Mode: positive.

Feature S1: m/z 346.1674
m/z = 67.0546, i = 4
m/z = 81.0700, i = 7, ion = C6H9+
m/z = 95.0855, i = 7, ion = C7H11+
m/z = 107.0855, i = 5, ion = C8H11+
m/z = 109.1012, i = 5, ion = C8H13+
m/z = 119.0856, i = 5, ion = C9H11+
m/z = 121.1013, i = 4, ion = C9H13+
m/z = 126.0221, i = 24, ion = C2H8NO3S+
m/z = 133.1014, i = 4, ion = C10H13+
m/z = 179.1431, i = 100, ion = C12H19O+
m/z = 180.1465, i = 14
m/z = 219.1017, i = 5, ion = C13H15O3+
m/z = 283.1683, i = 5
m/z = 301.1795, i = 5
Which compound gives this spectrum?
C16H28NO5S+; most likely C16H27NO5S as [M+H]+. No structure assigned. tR 4.2 min.
Candidates for C16H27NO5S [M+H]+, with the chance of each: 0.21 CCCCCc1oc(CCC(=O)NCCS(=O)(=O)O)c(C)c1C (in silico); 0.79 not listed

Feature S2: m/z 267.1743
m/z = 95.0855, i = 14, ion = C7H11+
m/z = 169.1012, i = 15, ion = C13H13+ (C6H10O lost)
m/z = 175.1119, i = 10, ion = C12H15O+ (C7H8 lost)
m/z = 180.0479, i = 20
m/z = 187.1121, i = 12, ion = C13H15O+ (C6H8 lost)
m/z = 195.1173, i = 10, ion = C15H15+ (C4H8O lost)
m/z = 207.1040, i = 10
m/z = 209.1327, i = 24, ion = C16H17+ (C3H6O lost)
m/z = 211.1118, i = 100, ion = C15H15O+ (C4H8 lost)
m/z = 212.1152, i = 21
m/z = 222.0945, i = 14
m/z = 249.1638, i = 15, ion = C19H21+ (H2O lost)
m/z = 251.1794, i = 15
m/z = 267.1736, i = 37, ion = precursor
Which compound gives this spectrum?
Likely Methyltrienolone, CC1(O)CCC2C3CCC4=CC(=O)CCC4=C3C=CC21C or a close isomer (C19H24O2, [M+H-H2O]+). tR 3.5 min.
Candidates, with the chance of each: 0.33 Methyltrienolone, CC1(O)CCC2C3CCC4=CC(=O)CCC4=C3C=CC21C as [M+H-H2O]+; 0.03 CC1CC=C2C3=C(CCC21)C1(C)CCC(=O)C=C1C=C3 as [M+H]+; 0.64 not listed

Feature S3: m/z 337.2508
m/z = 81.0700, i = 14, ion = C6H9+
m/z = 95.0855, i = 15, ion = C7H11+
m/z = 107.0856, i = 14, ion = C8H11+
m/z = 109.1012, i = 13, ion = C8H13+
m/z = 121.1013, i = 13, ion = C9H13+
m/z = 123.0806, i = 12, ion = C8H11O+
m/z = 127.0755, i = 16
m/z = 159.1168, i = 30, ion = C12H15+
m/z = 209.1328, i = 15, ion = C16H17+
m/z = 211.1485, i = 12, ion = C16H19+
m/z = 223.1483, i = 14, ion = C17H19+
m/z = 319.2420, i = 42, ion = C24H31+ (H2O lost)
m/z = 320.2471, i = 14
m/z = 337.2521, i = 100, ion = precursor
Annotation?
Best ion formula, uncertain: C24H33O+. A better scan would help confirm this. tR 4.0 min.

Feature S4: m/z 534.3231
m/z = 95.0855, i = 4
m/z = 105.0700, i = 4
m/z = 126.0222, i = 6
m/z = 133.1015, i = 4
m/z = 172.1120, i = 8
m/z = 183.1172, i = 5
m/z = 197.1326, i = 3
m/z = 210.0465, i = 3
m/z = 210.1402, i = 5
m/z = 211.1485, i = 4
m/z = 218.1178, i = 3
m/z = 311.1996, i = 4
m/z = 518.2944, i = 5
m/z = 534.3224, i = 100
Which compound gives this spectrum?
Tentative formulas, best first: C30H48NO5S+ 0.65. Under C30H48NO5S+: fragments: 518.2944 C29H44NO5S+, 311.1996 C21H27O2+, 218.1178 C13H16NO2+, 211.1485 C16H19+, 197.1326 C15H17+, 183.1172 C14H15+, 172.1120 C12H14N+, 133.1015 C10H13+, 126.0222 C2H8NO3S+, 105.0700 C8H9+, 95.0855 C7H11+. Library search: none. tR 4.0 min.

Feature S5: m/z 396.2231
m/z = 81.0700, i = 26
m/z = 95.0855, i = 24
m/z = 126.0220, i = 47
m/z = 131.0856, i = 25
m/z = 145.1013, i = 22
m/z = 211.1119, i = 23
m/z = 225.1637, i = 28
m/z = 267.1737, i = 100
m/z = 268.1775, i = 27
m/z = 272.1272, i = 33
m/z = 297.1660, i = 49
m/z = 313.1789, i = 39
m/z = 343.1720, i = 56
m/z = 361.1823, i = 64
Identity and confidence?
Low-mass fragments fit 145.1013 C11H13+, 131.0856 C10H11+, 95.0855 C7H11+, 81.0700 C6H9+. Tentative formulas, best first: C21H34NO4S+ 0.11. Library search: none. tR 4.2 min.

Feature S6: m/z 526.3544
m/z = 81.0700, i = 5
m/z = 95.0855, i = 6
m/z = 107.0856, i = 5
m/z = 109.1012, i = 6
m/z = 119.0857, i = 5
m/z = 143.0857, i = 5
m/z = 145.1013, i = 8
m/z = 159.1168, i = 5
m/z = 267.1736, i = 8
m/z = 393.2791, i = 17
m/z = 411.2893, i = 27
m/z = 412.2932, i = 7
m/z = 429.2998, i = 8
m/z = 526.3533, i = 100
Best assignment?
Low-mass fragments fit 159.1168 C12H15+, 145.1013 C11H13+, 143.0857 C11H11+, 119.0857 C9H11+, 109.1012 C8H13+, 107.0856 C8H11+, 95.0855 C7H11+, 81.0700 C6H9+. No formula scored well. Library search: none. tR 4.2 min.

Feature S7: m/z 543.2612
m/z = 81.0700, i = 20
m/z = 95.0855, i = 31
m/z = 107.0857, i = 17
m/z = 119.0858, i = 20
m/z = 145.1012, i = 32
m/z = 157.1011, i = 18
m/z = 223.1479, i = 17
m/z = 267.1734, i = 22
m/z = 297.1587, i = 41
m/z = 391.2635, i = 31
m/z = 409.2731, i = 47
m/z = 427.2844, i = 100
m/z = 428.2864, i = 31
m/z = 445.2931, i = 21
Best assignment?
Low-mass fragments fit 157.1011 C12H13+, 145.1012 C11H13+, 119.0858 C9H11+, 107.0857 C8H11+, 95.0855 C7H11+, 81.0700 C6H9+. No formula scored well. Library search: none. tR 3.7 min.

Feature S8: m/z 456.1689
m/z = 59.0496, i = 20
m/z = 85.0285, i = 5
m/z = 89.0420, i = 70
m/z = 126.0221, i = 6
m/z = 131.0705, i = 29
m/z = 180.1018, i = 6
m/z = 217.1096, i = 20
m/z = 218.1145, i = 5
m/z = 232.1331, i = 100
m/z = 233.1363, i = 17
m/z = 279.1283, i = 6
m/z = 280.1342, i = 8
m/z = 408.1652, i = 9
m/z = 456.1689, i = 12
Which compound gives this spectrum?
Low-mass fragments fit 59.0496 C3H7O+. Tentative formulas, best first: C21H30NO8S+ 0.20. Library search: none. tR 3.8 min.

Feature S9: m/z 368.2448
m/z = 95.0856, i = 49, ion = C7H11+
m/z = 107.0855, i = 35, ion = C8H11+
m/z = 119.0857, i = 34, ion = C9H11+
m/z = 133.1014, i = 34, ion = C10H13+
m/z = 147.1171, i = 42, ion = C11H15+
m/z = 257.1896, i = 40, ion = C18H25O+
m/z = 269.1895, i = 70, ion = C19H25O+ (CH9NO4 lost)
m/z = 273.1857, i = 35, ion = C18H25O2+ (C2H9NO3 lost)
m/z = 287.1998, i = 100, ion = C19H27O2+ (CH7NO3 lost)
m/z = 305.2156, i = 43
m/z = 315.2002, i = 35
m/z = 317.2105, i = 40
m/z = 333.2137, i = 44
m/z = 351.2323, i = 66
Annotation?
C20H34NO5+; most likely C20H30O5 as [M+NH4]+. No structure assigned. tR 3.9 min.

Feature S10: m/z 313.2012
m/z = 81.0700, i = 13, ion = C6H9+
m/z = 95.0855, i = 14, ion = C7H11+
m/z = 111.0441, i = 14, ion = C6H7O2+
m/z = 121.1013, i = 12, ion = C9H13+
m/z = 137.0599, i = 100, ion = C8H9O2+
m/z = 171.0804, i = 15, ion = C12H11O+
m/z = 213.1277, i = 20, ion = C15H17O+
m/z = 231.1739, i = 14, ion = C16H23O+ (CH6O4 lost)
m/z = 249.1848, i = 14, ion = C16H25O2+ (CH2O2 + H2O lost)
m/z = 251.1791, i = 23
m/z = 269.1895, i = 42
m/z = 277.1795, i = 64, ion = C17H25O3+ (2 H2O lost)
m/z = 278.1827, i = 14
m/z = 295.1900, i = 29, ion = C17H27O4+ (H2O lost)
What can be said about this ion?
Best ion formula, uncertain: C17H29O5+. tR 4.5 min.

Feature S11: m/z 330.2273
m/z = 81.0700, i = 19, ion = C6H9+
m/z = 95.0855, i = 20, ion = C7H11+
m/z = 107.0857, i = 11, ion = C8H11+
m/z = 109.1013, i = 17, ion = C8H13+
m/z = 121.1013, i = 14, ion = C9H13+
m/z = 126.0222, i = 21
m/z = 135.1171, i = 12, ion = C10H15+
m/z = 137.0600, i = 76, ion = C8H9O2+
m/z = 249.1849, i = 13, ion = C16H25O2+ (CH7NO3 lost)
m/z = 267.1738, i = 12
m/z = 277.1795, i = 100, ion = C17H25O3+ (2 H2O + NH3 lost)
m/z = 278.1826, i = 27
m/z = 285.1843, i = 16
m/z = 295.1902, i = 54, ion = C17H27O4+ (H2O + NH3 lost)
What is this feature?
C17H32NO5+; most likely C17H28O5 as [M+NH4]+. No structure assigned. tR 4.5 min.
Candidates for C17H28O5 [M+NH4]+, with the chance of each: 0.19 11-(2-hydroxy-3,4-dimethyl-5-oxofuran-2-yl)undecanoic acid, CC1=C(C)C(O)(CCCCCCCCCCC(=O)O)OC1=O; 0.81 not listed

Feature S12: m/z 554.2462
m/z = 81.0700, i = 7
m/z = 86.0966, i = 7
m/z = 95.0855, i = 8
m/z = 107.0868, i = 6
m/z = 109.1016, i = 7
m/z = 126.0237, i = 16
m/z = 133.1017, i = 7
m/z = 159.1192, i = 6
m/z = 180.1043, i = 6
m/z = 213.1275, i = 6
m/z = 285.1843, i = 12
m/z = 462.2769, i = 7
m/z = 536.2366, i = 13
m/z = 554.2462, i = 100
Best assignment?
Mass differences fit H2O to 536.2366. Low-mass fragments fit 133.1017 C10H13+, 109.1016 C8H13+, 95.0855 C7H11+, 86.0966 C5H12N+, 81.0700 C6H9+. No formula scored well. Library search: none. tR 3.7 min.

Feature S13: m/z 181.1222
m/z = 81.0701, i = 3, ion = C6H9+
m/z = 93.0699, i = 5, ion = C7H9+ (C4H8O2 lost)
m/z = 95.0856, i = 6, ion = C7H11+ (C4H6O2 lost)
m/z = 107.0856, i = 10, ion = C8H11+ (C3H6O2 lost)
m/z = 113.9638, i = 7
m/z = 121.1013, i = 12, ion = C9H13+ (C2H4O2 lost)
m/z = 127.0392, i = 4
m/z = 131.9745, i = 4
m/z = 135.1170, i = 21, ion = C10H15+ (CH2O2 lost)
m/z = 139.0757, i = 4, ion = C8H11O2+ (C3H6 lost)
m/z = 145.1013, i = 5, ion = C11H13+ (2 H2O lost)
m/z = 163.1118, i = 18, ion = C11H15O+ (H2O lost)
m/z = 164.1156, i = 3
m/z = 181.1224, i = 100, ion = precursor
What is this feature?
[M+H]+ of C11H16O2, probably Dihydroactinidiolide, CC1(C)CCCC2(C)OC(=O)C=C12. Likely class: Benzofurans. tR 4.0 min.
Candidates for C11H16O2 [M+H]+, with the chance of each: 0.81 Dihydroactinidiolide, CC1(C)CCCC2(C)OC(=O)C=C12; 0.19 not listed

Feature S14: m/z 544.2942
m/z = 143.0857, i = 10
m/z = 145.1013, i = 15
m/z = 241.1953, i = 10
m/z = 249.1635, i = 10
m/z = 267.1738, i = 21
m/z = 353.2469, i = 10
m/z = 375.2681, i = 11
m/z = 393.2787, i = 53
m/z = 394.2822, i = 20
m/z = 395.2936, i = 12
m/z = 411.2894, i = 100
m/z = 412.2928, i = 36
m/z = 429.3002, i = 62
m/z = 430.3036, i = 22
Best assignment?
Ion formula C27H46NO8S+; adduct and structure open. tR 4.3 min.

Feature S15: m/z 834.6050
m/z = 81.0700, i = 5, ion = C6H9+
m/z = 145.1012, i = 4, ion = C11H13+
m/z = 147.1170, i = 6, ion = C11H15+
m/z = 159.1168, i = 14, ion = C12H15+
m/z = 161.1324, i = 8, ion = C12H17+
m/z = 173.1326, i = 5, ion = C13H17+
m/z = 213.1639, i = 4, ion = C16H21+
m/z = 319.2415, i = 5, ion = C24H31+
m/z = 337.2521, i = 14, ion = C24H33O+
m/z = 355.2631, i = 100, ion = C24H35O2+
m/z = 356.2664, i = 25
m/z = 373.2737, i = 69, ion = C24H37O3+
m/z = 374.2772, i = 19
m/z = 391.2842, i = 7, ion = C24H39O4+
Annotation?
Best ion formula, uncertain: C48H84NO10+. tR 4.0 min.

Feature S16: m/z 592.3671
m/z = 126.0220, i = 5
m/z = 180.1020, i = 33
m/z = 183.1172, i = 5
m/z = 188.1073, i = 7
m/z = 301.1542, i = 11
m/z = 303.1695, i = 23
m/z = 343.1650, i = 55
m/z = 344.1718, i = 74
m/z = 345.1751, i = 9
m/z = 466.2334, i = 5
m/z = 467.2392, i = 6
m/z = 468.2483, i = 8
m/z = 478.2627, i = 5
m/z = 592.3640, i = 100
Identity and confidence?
No formula scored well. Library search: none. tR 4.2 min.

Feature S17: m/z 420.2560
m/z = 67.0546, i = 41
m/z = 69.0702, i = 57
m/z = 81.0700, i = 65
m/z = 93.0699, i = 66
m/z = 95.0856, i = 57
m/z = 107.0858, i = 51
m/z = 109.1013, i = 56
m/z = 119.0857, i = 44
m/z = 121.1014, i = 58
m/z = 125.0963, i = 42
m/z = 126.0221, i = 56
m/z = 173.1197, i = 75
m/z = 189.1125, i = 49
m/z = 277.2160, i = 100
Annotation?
Tentative formulas, best first: C24H38NO3S+ 0.55. The first would be C24H37NO3S as [M+H]+. Under C24H38NO3S+: assigned ions: 277.2160 C18H29O2+, 126.0221 C2H8NO3S+, 125.0963 C8H13O+, 121.1014 C9H13+, 119.0857 C9H11+, 109.1013 C8H13+, 107.0858 C8H11+, 95.0856 C7H11+, 93.0699 C7H9+, 81.0700 C6H9+, 69.0702 C5H9+, 67.0546 C5H7+. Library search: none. tR 3.7 min.

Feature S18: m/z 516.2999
m/z = 81.0701, i = 21, ion = C6H9+
m/z = 95.0856, i = 24, ion = C7H11+
m/z = 107.0855, i = 24, ion = C8H11+
m/z = 126.0221, i = 47, ion = C2H8NO3S+
m/z = 133.1017, i = 18, ion = C10H13+
m/z = 159.1191, i = 18
m/z = 218.1541, i = 18, ion = C14H20NO+
m/z = 337.2579, i = 21
m/z = 365.2907, i = 38, ion = C19H41O6+
m/z = 383.2944, i = 100
m/z = 384.2986, i = 31
m/z = 436.3441, i = 39, ion = C26H46NO4+ (SO3 lost)
m/z = 462.2704, i = 22, ion = C26H40NO4S+ (3 H2O lost)
m/z = 464.2843, i = 31
Best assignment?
C26H46NO7S+; most likely C26H45NO7S as [M+H]+. No structure assigned. tR 4.3 min.

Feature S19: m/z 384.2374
m/z = 107.0856, i = 21, ion = C8H11+
m/z = 113.0598, i = 28, ion = C6H9O2+
m/z = 149.0962, i = 20, ion = C10H13O+
m/z = 155.0704, i = 25, ion = C8H11O3+
m/z = 167.1067, i = 23, ion = C10H15O2+
m/z = 171.1193, i = 37
m/z = 207.1380, i = 24, ion = C13H19O2+
m/z = 257.1897, i = 100, ion = C18H25O+
m/z = 258.1929, i = 23
m/z = 285.1843, i = 41, ion = C19H25O2+ (CH9NO4 lost)
m/z = 303.1948, i = 30, ion = C19H27O3+ (CH7NO3 lost)
m/z = 321.2051, i = 24, ion = C19H29O4+ (CH5NO2 lost)
m/z = 331.1908, i = 20, ion = C20H27O4+ (2 H2O + NH3 lost)
m/z = 349.2018, i = 20, ion = C20H29O5+ (H2O + NH3 lost)
What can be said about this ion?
C20H34NO6+; most likely C20H30O6 as [M+NH4]+. No structure assigned. tR 4.0 min.

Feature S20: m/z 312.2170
m/z = 81.0700, i = 29, ion = C6H9+
m/z = 83.0857, i = 17, ion = C6H11+
m/z = 95.0855, i = 22, ion = C7H11+
m/z = 109.1013, i = 21, ion = C8H13+
m/z = 131.0857, i = 32, ion = C10H11+
m/z = 145.0650, i = 17, ion = C10H9O+
m/z = 157.1013, i = 22, ion = C12H13+
m/z = 211.1122, i = 32
m/z = 213.1639, i = 60, ion = C16H21+ (CH9NO4 lost)
m/z = 231.1744, i = 48, ion = C16H23O+ (CH7NO3 lost)
m/z = 259.1690, i = 100, ion = C17H23O2+ (2 H2O + NH3 lost)
m/z = 260.1719, i = 23
m/z = 267.1741, i = 73
m/z = 277.1798, i = 54, ion = C17H25O3+ (H2O + NH3 lost)
Best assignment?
C17H30NO4+; most likely C17H26O4 as [M+NH4]+. No structure assigned. tR 3.6 min.

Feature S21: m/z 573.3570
m/z = 81.0701, i = 42, ion = C6H9+
m/z = 95.0856, i = 36, ion = C7H11+
m/z = 126.0221, i = 70, ion = C2H8NO3S+
m/z = 136.0758, i = 44, ion = C8H10NO+
m/z = 145.1014, i = 48, ion = C11H13+
m/z = 159.1166, i = 53, ion = C12H15+
m/z = 182.0814, i = 80, ion = C9H12NO3+
m/z = 253.1950, i = 41, ion = C19H25+
m/z = 337.2520, i = 38, ion = C16H37N2O3S+
m/z = 379.2999, i = 42
m/z = 502.2984, i = 60, ion = C29H44NO4S+ (H9NO3 lost)
m/z = 504.3142, i = 100
m/z = 520.3095, i = 37, ion = C29H46NO5S+ (2 H2O + NH3 lost)
m/z = 522.3254, i = 69
Best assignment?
C29H53N2O7S+; most likely C29H49NO7S as [M+NH4]+. No structure assigned. Likely class: Steroids and steroid derivatives. A better scan would help confirm this. tR 4.2 min.

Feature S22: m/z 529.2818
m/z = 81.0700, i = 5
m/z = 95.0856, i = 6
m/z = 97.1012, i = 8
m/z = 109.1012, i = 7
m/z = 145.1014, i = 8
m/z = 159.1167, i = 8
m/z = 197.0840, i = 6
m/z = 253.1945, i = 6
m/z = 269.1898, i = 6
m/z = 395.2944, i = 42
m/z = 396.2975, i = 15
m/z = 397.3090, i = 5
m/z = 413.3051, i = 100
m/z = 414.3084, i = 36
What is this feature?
Ion formula C27H45O8S+; adduct and structure open. This ion alone may not settle the call. tR 4.5 min.

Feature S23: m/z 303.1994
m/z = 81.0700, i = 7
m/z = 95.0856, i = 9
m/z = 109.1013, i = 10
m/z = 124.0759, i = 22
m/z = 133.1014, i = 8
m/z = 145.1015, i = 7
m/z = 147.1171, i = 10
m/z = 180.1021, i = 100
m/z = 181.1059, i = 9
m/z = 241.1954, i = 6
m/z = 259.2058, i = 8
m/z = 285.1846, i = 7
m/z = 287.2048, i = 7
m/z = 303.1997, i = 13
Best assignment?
Low-mass fragments fit 109.1013 C8H13+, 95.0856 C7H11+, 81.0700 C6H9+. No formula scored well. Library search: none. tR 3.6 min.

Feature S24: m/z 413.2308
m/z = 81.0700, i = 52, ion = C6H9+
m/z = 95.0855, i = 43, ion = C7H11+
m/z = 121.0649, i = 37, ion = C8H9O+
m/z = 133.1013, i = 32, ion = C10H13+
m/z = 145.1013, i = 37, ion = C11H13+
m/z = 147.1170, i = 32, ion = C11H15+
m/z = 159.1168, i = 59, ion = C12H15+
m/z = 171.0804, i = 100, ion = C12H11O+
m/z = 173.1326, i = 33, ion = C13H17+
m/z = 201.1277, i = 31, ion = C14H17O+
m/z = 219.1379, i = 57, ion = C14H19O2+
m/z = 269.1895, i = 42, ion = C19H25O+
m/z = 355.2631, i = 75
m/z = 377.2109, i = 70, ion = C25H29O3+ (2 H2O lost)
What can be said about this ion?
Best ion formula, uncertain: C25H33O5+. tR 4.1 min.

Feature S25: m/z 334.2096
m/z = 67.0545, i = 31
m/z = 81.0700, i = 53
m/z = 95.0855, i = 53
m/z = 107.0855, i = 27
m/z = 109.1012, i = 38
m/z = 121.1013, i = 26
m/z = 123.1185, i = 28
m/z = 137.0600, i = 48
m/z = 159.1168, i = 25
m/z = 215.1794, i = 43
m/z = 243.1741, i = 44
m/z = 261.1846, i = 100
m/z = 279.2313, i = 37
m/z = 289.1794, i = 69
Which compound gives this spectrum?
Low-mass fragments fit 121.1013 C9H13+, 109.1012 C8H13+, 107.0855 C8H11+, 95.0855 C7H11+, 81.0700 C6H9+, 67.0545 C5H7+. No formula scored well. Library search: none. tR 4.0 min.

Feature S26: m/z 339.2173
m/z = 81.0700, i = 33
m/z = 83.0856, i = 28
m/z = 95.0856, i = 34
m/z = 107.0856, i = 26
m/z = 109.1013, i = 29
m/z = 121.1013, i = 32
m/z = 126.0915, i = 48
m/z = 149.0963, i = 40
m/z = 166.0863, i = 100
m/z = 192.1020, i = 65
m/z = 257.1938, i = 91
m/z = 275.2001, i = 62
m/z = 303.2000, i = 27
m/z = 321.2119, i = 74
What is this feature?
Ion formula C19H31O5+; adduct and structure open. A better scan would help confirm this. tR 3.8 min.

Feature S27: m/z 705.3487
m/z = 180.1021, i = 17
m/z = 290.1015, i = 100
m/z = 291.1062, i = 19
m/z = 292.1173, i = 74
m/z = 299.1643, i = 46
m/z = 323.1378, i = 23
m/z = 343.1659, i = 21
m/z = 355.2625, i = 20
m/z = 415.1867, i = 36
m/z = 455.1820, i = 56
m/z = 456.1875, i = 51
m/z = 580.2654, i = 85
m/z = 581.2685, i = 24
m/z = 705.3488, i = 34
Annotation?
No formula scored well. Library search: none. tR 4.1 min.

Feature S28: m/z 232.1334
m/z = 109.0526, i = 7
m/z = 137.0838, i = 100, ion = C8H11NO+•
m/z = 138.0896, i = 10
m/z = 176.1097, i = 6
m/z = 186.0914, i = 24, ion = C12H12NO+ (C2H6O lost)
m/z = 188.1099, i = 17
m/z = 189.1133, i = 7
m/z = 204.1417, i = 15
m/z = 214.1228, i = 65, ion = C14H16NO+ (H2O lost)
m/z = 215.1262, i = 14
m/z = 216.1054, i = 18
m/z = 216.1380, i = 7
m/z = 217.1065, i = 7
m/z = 232.1332, i = 43, ion = precursor
What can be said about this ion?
C14H18NO2+; most likely C14H17NO2 as [M+H]+. No structure assigned. A better scan would help confirm this. tR 4.3 min.

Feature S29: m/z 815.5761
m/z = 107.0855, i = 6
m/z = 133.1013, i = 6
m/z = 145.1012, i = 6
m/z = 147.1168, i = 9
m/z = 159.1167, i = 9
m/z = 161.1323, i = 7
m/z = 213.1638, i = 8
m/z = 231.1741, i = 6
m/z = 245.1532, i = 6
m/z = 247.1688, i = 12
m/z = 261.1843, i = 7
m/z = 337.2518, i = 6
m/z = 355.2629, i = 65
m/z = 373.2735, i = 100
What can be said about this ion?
Low-mass fragments fit 161.1323 C12H17+, 159.1167 C12H15+, 147.1168 C11H15+, 145.1012 C11H13+, 133.1013 C10H13+, 107.0855 C8H11+. No formula scored well. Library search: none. tR 4.3 min.

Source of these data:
Species: Mus musculus
MS platform: Q-Exactive
Preparation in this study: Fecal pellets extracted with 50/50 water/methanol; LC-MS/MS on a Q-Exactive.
Cage: 9
Latitude and longitude as deposited: 32.84 N, 117.26 W
Material: feces
Treatment: intermittent hypoxia (IHH)
Dose: 4 weeks
Setting: In chamber
Genotype: LDLR knockout
Extract: 50/50 water/methanol
Medium: high-fat diet
Time: collection 2
Study: Mouse Fecal Metabolites
Tags: Mouse, Fecal, Feces
